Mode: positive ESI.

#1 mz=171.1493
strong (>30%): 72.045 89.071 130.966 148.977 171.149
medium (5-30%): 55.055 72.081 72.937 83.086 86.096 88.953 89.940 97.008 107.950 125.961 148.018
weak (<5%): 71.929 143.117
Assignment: Tentative composition C9H19N2O+. Much of the strong signal is not assigned to this ion. It comes off at 2.8 min.

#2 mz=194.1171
strong (>30%): 135.044 [C8H7O2+ loss of C3H9N] 194.117 [C11H16NO2+ (precursor)]
medium (5-30%): 58.066 [C3H8N+ loss of C8H8O2]
weak (<5%): 71.952 97.857 107.049 133.101 [C10H13+ loss of CH3NO2] 134.105 136.047 149.059
Assignment: [M]+ of C11H16NO2; best candidate, uncertain: (4-carboxyphenyl)methyl-trimethylazanium, C[N+](C)(C)Cc1ccc(C(=O)O)cc1. It comes off at 2.8 min.
Structure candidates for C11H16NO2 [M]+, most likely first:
(4-carboxyphenyl)methyl-trimethylazanium, C[N+](C)(C)Cc1ccc(C(=O)O)cc1, p=0.57
(3-carboxyphenyl)methyl-trimethylazanium, C[N+](C)(C)Cc1cccc(C(=O)O)c1, p=0.06
other, p=0.37

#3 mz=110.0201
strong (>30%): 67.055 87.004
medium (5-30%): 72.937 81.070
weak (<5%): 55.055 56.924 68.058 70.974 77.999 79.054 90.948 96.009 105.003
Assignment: Likely magnesium adduct ion: MgC2H4N3O+. A better scan would help confirm this. It comes off at 2.8 min.

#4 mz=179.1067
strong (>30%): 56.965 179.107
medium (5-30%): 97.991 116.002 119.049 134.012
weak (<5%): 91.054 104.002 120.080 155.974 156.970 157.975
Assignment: The ion is C11H15O2+. A better scan would help confirm this. It comes off at 2.9 min.

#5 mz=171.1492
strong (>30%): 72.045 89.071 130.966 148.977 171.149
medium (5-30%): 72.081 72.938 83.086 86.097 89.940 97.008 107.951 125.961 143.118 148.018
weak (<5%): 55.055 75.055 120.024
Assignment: Tentative composition C9H19N2O+. It comes off at 2.9 min.

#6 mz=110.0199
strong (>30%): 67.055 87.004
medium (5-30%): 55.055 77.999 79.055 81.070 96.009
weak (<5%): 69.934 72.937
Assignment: Likely magnesium adduct ion: MgC2H4N3O+. A better scan would help confirm this. It comes off at 3.0 min.

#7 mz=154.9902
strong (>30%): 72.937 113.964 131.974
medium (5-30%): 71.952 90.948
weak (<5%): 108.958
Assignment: Reads as inorganic or metal-containing ion. It comes off at 3.0 min.

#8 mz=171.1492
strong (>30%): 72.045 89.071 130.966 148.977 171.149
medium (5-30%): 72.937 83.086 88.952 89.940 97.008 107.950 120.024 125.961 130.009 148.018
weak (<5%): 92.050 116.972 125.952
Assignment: Tentative composition C9H19N2O+. Much of the strong signal is not assigned to this ion. It comes off at 3.1 min.

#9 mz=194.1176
strong (>30%): 135.044 [C8H7O2+ loss of C3H9N] 194.117 [C11H16NO2+ (precursor)]
medium (5-30%): 58.066 [C3H8N+ loss of C8H8O2] 71.952
weak (<5%): 107.049 111.968 112.978 130.989 136.048
Assignment: [M]+ of C11H16NO2; best candidate, uncertain: (4-carboxyphenyl)methyl-trimethylazanium, C[N+](C)(C)Cc1ccc(C(=O)O)cc1. It comes off at 3.1 min.
Structure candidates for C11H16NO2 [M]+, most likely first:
(4-carboxyphenyl)methyl-trimethylazanium, C[N+](C)(C)Cc1ccc(C(=O)O)cc1, p=0.57
(3-carboxyphenyl)methyl-trimethylazanium, C[N+](C)(C)Cc1cccc(C(=O)O)c1, p=0.06
other, p=0.37

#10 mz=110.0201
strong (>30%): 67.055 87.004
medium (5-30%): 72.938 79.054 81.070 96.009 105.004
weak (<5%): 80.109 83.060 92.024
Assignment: Likely magnesium adduct ion: MgC2H4N3O+. A better scan would help confirm this. It comes off at 3.2 min.

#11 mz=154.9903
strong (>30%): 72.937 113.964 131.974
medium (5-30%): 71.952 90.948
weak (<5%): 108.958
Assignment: Reads as inorganic or metal-containing ion. It comes off at 3.2 min.

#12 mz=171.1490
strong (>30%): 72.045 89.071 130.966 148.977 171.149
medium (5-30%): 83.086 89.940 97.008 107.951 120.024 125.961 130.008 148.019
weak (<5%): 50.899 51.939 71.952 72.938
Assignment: Tentative composition C9H19N2O+. It comes off at 3.3 min.

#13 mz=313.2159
strong (>30%): 295.206 [C21H27O+ loss of H2O] 313.215 [C21H29O2+ (precursor)]
medium (5-30%): 65.953 66.026 85.065 [C5H9O+] 86.060 95.010 145.100 [C11H13+ loss of C10H16O2] 169.100 [C13H13+ loss of C8H16O2] 169.804 195.116 [C15H15+ loss of C6H14O2] 253.195 [C19H25+ loss of C2H4O2] 259.818
Assignment: [M+H]+ of C21H28O2; a weak lead is dydrogesterone, CC(=O)C1CCC2C3C=CC4=CC(=O)CCC4(C)C3CCC12C or something close to it. Likely class: Steroids and steroid derivatives. It comes off at 3.3 min.
Structure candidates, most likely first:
dydrogesterone, CC(=O)C1CCC2C3C=CC4=CC(=O)CCC4(C)C3CCC12C as [M+H]+, p=0.34
6beta-hydroxyprogesterone, CC(=O)C1CCC2C3CC(O)C4=CC(=O)CCC4(C)C3CCC12C as [M+H-H2O]+, p=0.10
CCC1C=CC2=CC3=CCC4(C)C(O)CCC4C34CCC2(C1)O4 as [M+H]+, p=0.04
other, p=0.52

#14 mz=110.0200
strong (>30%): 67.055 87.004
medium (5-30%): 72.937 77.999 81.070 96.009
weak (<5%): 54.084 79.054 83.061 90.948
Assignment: Likely magnesium adduct ion: MgC2H4N3O+. A better scan would help confirm this. It comes off at 3.4 min.

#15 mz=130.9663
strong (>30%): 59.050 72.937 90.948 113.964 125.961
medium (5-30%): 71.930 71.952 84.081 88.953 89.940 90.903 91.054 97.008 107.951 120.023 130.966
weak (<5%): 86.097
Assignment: Reads as inorganic or metal-containing ion. It comes off at 3.4 min.

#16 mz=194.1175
strong (>30%): 135.044 [C8H7O2+ loss of C3H9N] 194.117 [C11H16NO2+ (precursor)]
medium (5-30%): 58.066 [C3H8N+ loss of C8H8O2] 71.952 130.989
weak (<5%): 107.049 [C7H7O+ loss of C4H9NO] 111.968 112.978 128.936 136.048
Assignment: C11H16NO2+; most likely C11H16NO2 as [M]+. No structure assigned. It comes off at 3.5 min.
Structure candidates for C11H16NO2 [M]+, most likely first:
(4-carboxyphenyl)methyl-trimethylazanium, C[N+](C)(C)Cc1ccc(C(=O)O)cc1, p=0.48
(3-carboxyphenyl)methyl-trimethylazanium, C[N+](C)(C)Cc1cccc(C(=O)O)c1, p=0.03
other, p=0.49

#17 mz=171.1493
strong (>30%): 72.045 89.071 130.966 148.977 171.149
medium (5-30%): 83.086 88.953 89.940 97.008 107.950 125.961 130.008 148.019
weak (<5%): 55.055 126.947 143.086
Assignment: Tentative composition C9H19N2O+. It comes off at 3.5 min.

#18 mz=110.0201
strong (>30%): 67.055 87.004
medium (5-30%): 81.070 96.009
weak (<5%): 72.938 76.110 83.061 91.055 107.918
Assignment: Likely magnesium adduct ion: MgC2H4N3O+. A better scan would help confirm this. It comes off at 3.5 min.

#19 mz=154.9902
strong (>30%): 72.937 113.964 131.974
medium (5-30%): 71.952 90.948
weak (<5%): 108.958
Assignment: Reads as inorganic or metal-containing ion. It comes off at 3.6 min.

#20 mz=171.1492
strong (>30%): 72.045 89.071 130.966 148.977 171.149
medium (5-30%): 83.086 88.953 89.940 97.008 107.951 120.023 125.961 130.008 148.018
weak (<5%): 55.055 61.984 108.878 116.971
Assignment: Tentative composition C9H19N2O+. It comes off at 3.7 min.

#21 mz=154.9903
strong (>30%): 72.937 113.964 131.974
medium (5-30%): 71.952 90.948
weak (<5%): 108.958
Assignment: Reads as inorganic or metal-containing ion. It comes off at 3.8 min.

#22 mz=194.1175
strong (>30%): 135.044 [C8H7O2+ loss of C3H9N] 194.117 [C11H16NO2+ (precursor)]
medium (5-30%): 58.066 [C3H8N+ loss of C8H8O2] 71.952 111.968 130.989
weak (<5%): 107.049 [C7H7O+ loss of C4H9NO] 112.978 160.166
Assignment: C11H16NO2+; most likely C11H16NO2 as [M]+. No structure assigned. It comes off at 3.8 min.
Structure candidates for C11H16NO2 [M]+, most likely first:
(4-carboxyphenyl)methyl-trimethylazanium, C[N+](C)(C)Cc1ccc(C(=O)O)cc1, p=0.48
(3-carboxyphenyl)methyl-trimethylazanium, C[N+](C)(C)Cc1cccc(C(=O)O)c1, p=0.03
other, p=0.49

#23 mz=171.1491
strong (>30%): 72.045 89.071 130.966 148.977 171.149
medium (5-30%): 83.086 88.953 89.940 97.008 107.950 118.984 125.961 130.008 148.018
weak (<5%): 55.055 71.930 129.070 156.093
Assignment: Tentative composition C9H19N2O+. It comes off at 3.9 min.

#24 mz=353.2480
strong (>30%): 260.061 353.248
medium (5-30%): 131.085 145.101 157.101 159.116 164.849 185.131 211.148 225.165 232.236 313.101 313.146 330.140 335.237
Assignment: The ion is C24H33O2+. A better scan would help confirm this. It comes off at 4.0 min.

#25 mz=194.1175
strong (>30%): 135.044 [C8H7O2+ loss of C3H9N] 194.117 [C11H16NO2+ (precursor)]
medium (5-30%): 58.066 [C3H8N+ loss of C8H8O2] 71.952 112.978 130.989
weak (<5%): 112.967 129.979 136.048 148.977
Assignment: C11H16NO2+; most likely C11H16NO2 as [M]+. No structure assigned. It comes off at 4.0 min.
Structure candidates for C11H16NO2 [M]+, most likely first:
(4-carboxyphenyl)methyl-trimethylazanium, C[N+](C)(C)Cc1ccc(C(=O)O)cc1, p=0.48
(3-carboxyphenyl)methyl-trimethylazanium, C[N+](C)(C)Cc1cccc(C(=O)O)c1, p=0.03
other, p=0.49

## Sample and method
Organism or sample type: Rattus
Mass spectrometer: Q Exactive
Preparation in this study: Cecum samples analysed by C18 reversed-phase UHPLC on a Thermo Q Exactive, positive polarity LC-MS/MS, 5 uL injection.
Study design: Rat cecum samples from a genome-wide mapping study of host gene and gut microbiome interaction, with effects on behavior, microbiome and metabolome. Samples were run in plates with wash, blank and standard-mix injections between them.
Material: cecum
Method: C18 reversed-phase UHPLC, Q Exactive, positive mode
Dataset: SEED - Rat Cecum
